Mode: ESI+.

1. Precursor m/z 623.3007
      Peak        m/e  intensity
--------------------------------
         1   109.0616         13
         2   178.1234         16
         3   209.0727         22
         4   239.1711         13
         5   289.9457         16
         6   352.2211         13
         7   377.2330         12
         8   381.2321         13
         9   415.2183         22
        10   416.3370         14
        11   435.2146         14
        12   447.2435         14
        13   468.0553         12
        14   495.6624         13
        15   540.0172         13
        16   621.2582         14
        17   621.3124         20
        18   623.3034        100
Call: Best ion formula, uncertain: C30H48NaO12+. This scan alone may not settle the call. Retention time: 5.3 min.

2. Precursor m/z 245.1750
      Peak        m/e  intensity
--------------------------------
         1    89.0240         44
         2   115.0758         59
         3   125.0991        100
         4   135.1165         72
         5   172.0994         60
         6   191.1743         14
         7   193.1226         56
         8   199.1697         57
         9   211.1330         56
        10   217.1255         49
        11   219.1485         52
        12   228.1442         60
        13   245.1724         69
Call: Losses from the precursor: CH2O2 to 199.1697. By mass alone: 89.0240 C3H5O3+. Retention time: 5.2 min.

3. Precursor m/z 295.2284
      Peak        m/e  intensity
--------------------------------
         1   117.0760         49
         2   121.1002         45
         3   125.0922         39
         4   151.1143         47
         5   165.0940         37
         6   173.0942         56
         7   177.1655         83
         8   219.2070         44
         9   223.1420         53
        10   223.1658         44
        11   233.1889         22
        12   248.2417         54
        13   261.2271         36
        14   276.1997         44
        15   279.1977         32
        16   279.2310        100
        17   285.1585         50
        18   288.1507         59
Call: Ion formula C18H31O3+; adduct and structure open. This scan alone may not settle the call. Much of the strong signal is not assigned to this ion. Retention time: 5.0 min.

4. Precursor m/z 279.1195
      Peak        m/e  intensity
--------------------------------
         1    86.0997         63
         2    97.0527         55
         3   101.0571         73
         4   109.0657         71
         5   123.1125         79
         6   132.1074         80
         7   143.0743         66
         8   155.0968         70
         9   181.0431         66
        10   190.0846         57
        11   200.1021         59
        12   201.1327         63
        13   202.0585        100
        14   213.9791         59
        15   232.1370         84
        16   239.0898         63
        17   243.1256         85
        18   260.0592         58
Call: By mass alone: 109.0657 C7H9O+. Retention time: 2.5 min.

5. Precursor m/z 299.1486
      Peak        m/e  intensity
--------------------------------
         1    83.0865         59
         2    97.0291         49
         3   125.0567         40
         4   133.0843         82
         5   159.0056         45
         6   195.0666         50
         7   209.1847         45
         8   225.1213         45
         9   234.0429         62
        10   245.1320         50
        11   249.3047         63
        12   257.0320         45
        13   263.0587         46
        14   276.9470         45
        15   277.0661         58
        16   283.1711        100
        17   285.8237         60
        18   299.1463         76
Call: By mass alone: 97.0291 C5H5O2+, 83.0865 C6H11+. Retention time: 2.2 min.

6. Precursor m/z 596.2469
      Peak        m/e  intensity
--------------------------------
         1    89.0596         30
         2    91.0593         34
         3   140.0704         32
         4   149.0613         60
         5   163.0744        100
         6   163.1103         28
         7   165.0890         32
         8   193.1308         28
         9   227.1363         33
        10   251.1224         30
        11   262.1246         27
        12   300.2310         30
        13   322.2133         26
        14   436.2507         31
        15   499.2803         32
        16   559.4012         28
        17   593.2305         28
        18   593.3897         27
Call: By mass alone: 89.0596 C4H9O2+. Retention time: 6.7 min.

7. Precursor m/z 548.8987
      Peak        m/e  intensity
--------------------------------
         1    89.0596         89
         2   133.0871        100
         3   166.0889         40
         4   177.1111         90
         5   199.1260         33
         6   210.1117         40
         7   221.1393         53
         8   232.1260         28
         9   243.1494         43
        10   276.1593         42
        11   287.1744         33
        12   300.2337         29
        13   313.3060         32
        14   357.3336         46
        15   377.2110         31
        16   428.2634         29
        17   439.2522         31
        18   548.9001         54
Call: By mass alone: 89.0596 C4H9O2+. Retention time: 8.0 min.

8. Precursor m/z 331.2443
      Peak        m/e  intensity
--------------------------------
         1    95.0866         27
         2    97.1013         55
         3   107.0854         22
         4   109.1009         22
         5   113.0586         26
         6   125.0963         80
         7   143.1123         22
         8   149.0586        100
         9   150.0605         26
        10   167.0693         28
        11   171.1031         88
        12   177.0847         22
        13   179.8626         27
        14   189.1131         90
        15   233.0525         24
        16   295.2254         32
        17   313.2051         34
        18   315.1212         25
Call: By mass alone: 109.1009 C8H13+, 107.0854 C8H11+, 97.1013 C7H13+, 95.0866 C7H11+. Retention time: 4.9 min.

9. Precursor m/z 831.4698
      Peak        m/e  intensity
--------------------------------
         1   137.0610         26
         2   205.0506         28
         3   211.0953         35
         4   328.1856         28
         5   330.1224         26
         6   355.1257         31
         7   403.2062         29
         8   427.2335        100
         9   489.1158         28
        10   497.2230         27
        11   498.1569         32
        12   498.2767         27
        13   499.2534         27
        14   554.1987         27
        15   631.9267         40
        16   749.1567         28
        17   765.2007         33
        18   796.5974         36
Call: Best ion formula, uncertain: C40H72NaO16+. Retention time: 4.3 min.
Annotated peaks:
  427.2335 = C22H35O8+
  355.1257 = C13H23O11+
  205.0506 = C11H9O4+

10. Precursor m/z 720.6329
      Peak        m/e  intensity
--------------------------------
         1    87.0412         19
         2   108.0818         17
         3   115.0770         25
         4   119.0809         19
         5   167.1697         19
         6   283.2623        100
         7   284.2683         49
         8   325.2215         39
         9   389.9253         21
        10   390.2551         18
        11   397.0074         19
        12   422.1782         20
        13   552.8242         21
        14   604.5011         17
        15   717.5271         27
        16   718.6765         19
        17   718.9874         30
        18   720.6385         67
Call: By mass alone: 119.0809 C4H11N2O2+, 108.0818 C7H10N+. Retention time: 9.7 min.

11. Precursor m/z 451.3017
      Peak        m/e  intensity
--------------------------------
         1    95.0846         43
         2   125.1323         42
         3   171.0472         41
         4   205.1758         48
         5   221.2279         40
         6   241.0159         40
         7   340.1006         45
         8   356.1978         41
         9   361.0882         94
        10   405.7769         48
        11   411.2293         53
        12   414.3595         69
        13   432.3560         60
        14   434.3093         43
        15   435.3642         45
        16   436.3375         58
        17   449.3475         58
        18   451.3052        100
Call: Best ion formula, uncertain: C24H44NaO6+. This ion alone may not settle the call. Much of the strong signal is not assigned to this ion. Retention time: 7.3 min.

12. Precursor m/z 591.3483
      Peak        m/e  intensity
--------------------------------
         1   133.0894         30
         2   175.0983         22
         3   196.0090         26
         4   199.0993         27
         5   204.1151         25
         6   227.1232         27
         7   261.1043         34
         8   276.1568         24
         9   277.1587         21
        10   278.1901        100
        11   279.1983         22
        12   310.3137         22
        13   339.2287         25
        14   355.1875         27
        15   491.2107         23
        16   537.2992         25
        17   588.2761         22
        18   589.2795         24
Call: Formula candidates: C29H55N2O6S2+ (score 0.13, explains 82%). Retention time: 4.2 min.

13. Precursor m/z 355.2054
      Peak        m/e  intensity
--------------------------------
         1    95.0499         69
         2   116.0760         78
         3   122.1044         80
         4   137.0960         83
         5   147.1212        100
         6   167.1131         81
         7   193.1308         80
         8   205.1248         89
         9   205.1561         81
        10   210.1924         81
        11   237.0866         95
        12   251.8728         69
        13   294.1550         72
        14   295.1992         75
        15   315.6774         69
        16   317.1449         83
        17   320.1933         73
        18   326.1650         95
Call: By mass alone: 95.0499 C6H7O+. Retention time: 5.3 min.

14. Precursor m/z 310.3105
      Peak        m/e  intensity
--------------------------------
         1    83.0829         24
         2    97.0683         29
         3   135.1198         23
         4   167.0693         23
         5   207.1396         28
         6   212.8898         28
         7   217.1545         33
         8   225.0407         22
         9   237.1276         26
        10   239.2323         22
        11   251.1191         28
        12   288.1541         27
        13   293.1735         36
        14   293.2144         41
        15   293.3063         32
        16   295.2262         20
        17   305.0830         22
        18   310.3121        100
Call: Best ion formula, uncertain: C20H40NO+. This ion alone may not settle the call. Much of the strong signal is not assigned to this ion. Retention time: 6.3 min.

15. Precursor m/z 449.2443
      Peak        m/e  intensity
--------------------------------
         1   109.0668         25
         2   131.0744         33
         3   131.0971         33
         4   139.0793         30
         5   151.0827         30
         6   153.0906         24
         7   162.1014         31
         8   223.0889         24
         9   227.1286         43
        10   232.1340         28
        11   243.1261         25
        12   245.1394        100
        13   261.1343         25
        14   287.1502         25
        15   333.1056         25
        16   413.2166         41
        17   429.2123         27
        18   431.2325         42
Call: Losses from the precursor: H2O to 431.2325. Retention time: 3.9 min.

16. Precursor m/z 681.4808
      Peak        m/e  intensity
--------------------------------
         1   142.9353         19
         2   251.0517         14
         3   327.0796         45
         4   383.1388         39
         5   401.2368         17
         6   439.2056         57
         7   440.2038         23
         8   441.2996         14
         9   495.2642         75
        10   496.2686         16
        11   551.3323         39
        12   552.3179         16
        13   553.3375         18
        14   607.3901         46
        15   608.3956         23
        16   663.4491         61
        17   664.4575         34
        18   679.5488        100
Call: Best ion formula, uncertain: C42H67NO4P+. The selected precursor is its M+1 isotope peak. Retention time: 9.1 min.

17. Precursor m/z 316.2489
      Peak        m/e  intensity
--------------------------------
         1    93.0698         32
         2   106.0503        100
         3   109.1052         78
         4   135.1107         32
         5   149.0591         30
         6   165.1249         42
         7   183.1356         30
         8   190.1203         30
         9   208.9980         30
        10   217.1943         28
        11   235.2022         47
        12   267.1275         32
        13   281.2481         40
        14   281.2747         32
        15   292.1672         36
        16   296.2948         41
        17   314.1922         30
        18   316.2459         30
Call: By mass alone: 106.0503 C3H8NO3+, 93.0698 C7H9+. Retention time: 6.0 min.

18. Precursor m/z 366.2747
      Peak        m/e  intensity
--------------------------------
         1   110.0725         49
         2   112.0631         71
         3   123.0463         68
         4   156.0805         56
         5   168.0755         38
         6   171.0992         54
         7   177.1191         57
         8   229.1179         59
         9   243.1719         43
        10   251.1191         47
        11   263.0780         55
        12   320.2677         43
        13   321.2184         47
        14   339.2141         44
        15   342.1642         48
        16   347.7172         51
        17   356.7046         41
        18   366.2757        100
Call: Losses from the precursor: C2H7N to 321.2184, CH2O2 to 320.2677. By mass alone: 156.0805 C11H10N+. Retention time: 5.2 min.

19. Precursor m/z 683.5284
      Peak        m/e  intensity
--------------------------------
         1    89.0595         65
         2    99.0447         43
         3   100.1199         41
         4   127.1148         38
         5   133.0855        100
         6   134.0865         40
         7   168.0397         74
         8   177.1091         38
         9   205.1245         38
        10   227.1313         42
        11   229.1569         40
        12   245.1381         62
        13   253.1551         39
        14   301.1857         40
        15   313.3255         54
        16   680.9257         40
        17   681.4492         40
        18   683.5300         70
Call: Best ion formula, uncertain: C36H75O11+. This ion alone may not settle the call. Much of the strong signal is not assigned to this ion. Retention time: 8.2 min.

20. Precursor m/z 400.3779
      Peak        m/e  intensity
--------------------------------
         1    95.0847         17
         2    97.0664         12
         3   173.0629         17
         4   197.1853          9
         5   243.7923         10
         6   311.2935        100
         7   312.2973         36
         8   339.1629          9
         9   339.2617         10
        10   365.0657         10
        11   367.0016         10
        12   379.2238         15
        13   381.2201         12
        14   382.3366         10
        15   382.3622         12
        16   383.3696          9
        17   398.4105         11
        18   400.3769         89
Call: Best ion formula, uncertain: C24H50NO3+. Retention time: 7.2 min.

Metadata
Organism listed for the study: Homo sapiens
Acquired on: maXis
Preparation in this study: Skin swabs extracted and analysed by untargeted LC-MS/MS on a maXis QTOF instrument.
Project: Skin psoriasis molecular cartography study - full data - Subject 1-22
